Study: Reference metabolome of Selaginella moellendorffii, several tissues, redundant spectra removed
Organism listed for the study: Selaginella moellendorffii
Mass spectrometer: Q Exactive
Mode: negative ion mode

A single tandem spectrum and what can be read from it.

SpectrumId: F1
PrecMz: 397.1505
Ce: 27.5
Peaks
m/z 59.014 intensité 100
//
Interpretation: Ion C19H25O9-, likely [M-H]- of C19H26O9; structure open. Estimated probability 0.86.
Peaks:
59.014 C2H3O2-
